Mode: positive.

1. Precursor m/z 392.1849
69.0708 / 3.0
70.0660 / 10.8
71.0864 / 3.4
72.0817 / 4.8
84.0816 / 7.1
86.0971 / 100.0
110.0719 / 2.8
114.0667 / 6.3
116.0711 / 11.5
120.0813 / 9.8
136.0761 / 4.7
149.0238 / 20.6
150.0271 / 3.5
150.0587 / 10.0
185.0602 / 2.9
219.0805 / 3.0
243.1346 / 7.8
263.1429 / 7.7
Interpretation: Tentative composition C16H30N3O6S+. Confidence 0.78. Eluted at 11.3 min.
Peaks:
  70.0660 C4H8N+
  72.0817 C4H10N+
  84.0816 C5H10N+
  86.0971 C5H12N+
  114.0667 C4H8N3O+
  116.0711 C5H10NO2+
  120.0813 C8H10N+
  136.0761 C8H10NO+
  149.0238 C8H5O3+
  150.0587 C5H12NO2S+
  243.1346 C11H19N2O4+
  263.1429 C11H23N2O3S+

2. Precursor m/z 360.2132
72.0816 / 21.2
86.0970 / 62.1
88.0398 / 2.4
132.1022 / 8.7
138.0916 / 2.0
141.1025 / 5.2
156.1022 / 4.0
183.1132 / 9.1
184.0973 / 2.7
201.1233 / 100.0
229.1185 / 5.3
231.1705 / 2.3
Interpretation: The ion is C16H30N3O6+. Eluted at 11.3 min.

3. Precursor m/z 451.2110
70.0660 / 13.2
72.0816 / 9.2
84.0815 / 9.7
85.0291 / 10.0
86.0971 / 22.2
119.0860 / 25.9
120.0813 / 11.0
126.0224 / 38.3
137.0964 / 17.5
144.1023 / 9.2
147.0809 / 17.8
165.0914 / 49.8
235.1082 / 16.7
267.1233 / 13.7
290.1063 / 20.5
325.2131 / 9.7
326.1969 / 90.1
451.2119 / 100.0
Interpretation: Small ions: 120.0813 C8H10N+, 119.0860 C9H11+, 86.0971 C5H12N+, 85.0291 C4H5O2+, 84.0815 C5H10N+, 72.0816 C4H10N+, 70.0660 C4H8N+. Often a marker: 86.0971 (leucine or isoleucine immonium); isomers are possible. Formula candidates: C19H35N2O8S+ 0.13. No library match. Eluted at 11.3 min.

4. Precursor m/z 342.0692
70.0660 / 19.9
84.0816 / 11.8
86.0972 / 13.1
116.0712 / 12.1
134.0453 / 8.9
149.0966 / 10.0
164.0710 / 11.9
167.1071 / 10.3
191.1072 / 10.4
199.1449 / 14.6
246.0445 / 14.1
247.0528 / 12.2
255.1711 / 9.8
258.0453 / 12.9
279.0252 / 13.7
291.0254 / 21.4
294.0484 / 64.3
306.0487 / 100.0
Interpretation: Losses from the precursor: 2 H2O to 306.0487. Small ions: 116.0712 C5H10NO2+, 86.0972 C5H12N+, 84.0816 C5H10N+, 70.0660 C4H8N+. Often a marker: 70.0660 (proline immonium); isomers are possible. Formula candidates: C11H20NO7S2+ 0.11. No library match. Eluted at 11.3 min.

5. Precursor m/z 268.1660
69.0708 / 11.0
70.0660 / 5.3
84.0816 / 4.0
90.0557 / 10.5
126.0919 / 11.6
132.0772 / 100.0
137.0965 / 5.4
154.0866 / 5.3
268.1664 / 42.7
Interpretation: Likely formula C13H21N3O3 ([M+H]+, ion C13H22N3O3+). Likely class: Carboxylic acids and derivatives. Confidence 0.74. Eluted at 11.3 min.
Peaks:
  69.0708 C5H9+
  70.0660 C4H8N+
  90.0557 C3H8NO2+
  126.0919 C7H12NO+
  132.0772 C4H10N3O2+
  137.0965 C9H13O+
  154.0866 C8H12NO2+
  268.1664 C13H22N3O3+ (precursor)

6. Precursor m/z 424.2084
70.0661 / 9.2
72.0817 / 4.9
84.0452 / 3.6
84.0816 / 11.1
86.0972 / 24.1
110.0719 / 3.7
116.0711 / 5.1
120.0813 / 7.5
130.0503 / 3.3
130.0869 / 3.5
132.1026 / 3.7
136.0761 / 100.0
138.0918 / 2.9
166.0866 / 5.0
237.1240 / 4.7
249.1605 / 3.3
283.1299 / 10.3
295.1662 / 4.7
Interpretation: Tentatively Tyr-Leu-Glu, CC(C)CC(NC(=O)C(N)Cc1ccc(O)cc1)C(=O)NC(CCC(=O)O)C(=O)O or a related isomer (C20H29N3O7, [M+H]+). Confidence 0.51. Eluted at 11.3 min.
Peaks:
  70.0661 C4H8N+
  72.0817 C4H10N+
  84.0816 C5H10N+
  86.0972 C5H12N+
  116.0711 C5H10NO2+
  120.0813 C8H10N+
  136.0761 C8H10NO+
  166.0866 C9H12NO2+
  237.1240 C12H17N2O3+
  283.1299 C13H19N2O5+
  295.1662 C15H23N2O4+

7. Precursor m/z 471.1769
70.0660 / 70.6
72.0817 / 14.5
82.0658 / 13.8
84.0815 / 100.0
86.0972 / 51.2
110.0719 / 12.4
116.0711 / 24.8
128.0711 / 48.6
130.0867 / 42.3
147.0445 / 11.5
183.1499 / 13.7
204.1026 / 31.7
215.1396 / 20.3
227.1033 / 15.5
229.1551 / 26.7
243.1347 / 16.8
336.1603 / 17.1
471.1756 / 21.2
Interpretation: Formula candidates: C24H27N2O8+ 0.55. Assuming C24H27N2O8+: peaks explained: 336.1603 C21H22NO3+, 243.1347 C11H19N2O4+, 227.1033 C10H15N2O4+, 215.1396 C10H19N2O3+, 204.1026 C12H14NO2+, 183.1499 C10H19N2O+, 147.0445 C9H7O2+, 130.0867 C6H12NO2+, 128.0711 C6H10NO2+, 116.0711 C5H10NO2+, 86.0972 C5H12N+, 84.0815 C5H10N+, 82.0658 C5H8N+, 72.0817 C4H10N+, 70.0660 C4H8N+. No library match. Eluted at 11.3 min.

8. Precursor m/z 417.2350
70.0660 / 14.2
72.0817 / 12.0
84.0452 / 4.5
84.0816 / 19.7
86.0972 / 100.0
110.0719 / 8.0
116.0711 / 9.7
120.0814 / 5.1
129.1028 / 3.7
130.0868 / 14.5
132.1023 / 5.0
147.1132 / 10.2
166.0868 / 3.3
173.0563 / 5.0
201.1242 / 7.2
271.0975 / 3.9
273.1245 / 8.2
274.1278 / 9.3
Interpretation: Tentative composition C18H33N4O7+. Confidence 0.66. Eluted at 11.4 min.
Peaks:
  70.0660 C4H8N+
  72.0817 C4H10N+
  84.0452 C4H6NO+
  84.0816 C5H10N+
  86.0972 C5H12N+
  110.0719 C5H8N3+
  116.0711 C5H10NO2+
  120.0814 C8H10N+
  130.0868 C6H12NO2+
  132.1023 C6H14NO2+
  147.1132 C6H15N2O2+
  173.0563 C6H9N2O4+
  201.1242 C9H17N2O3+
  273.1245 C15H17N2O3+

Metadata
Source: Mus musculus
MS platform: Q-Exactive
Study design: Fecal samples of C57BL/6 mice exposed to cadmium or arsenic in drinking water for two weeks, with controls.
Method: nanoLC Q-Exactive positive DDA
Strain: C57BL/6
Material: feces
Time: 2 weeks exposure
Medium: drinking water
Title: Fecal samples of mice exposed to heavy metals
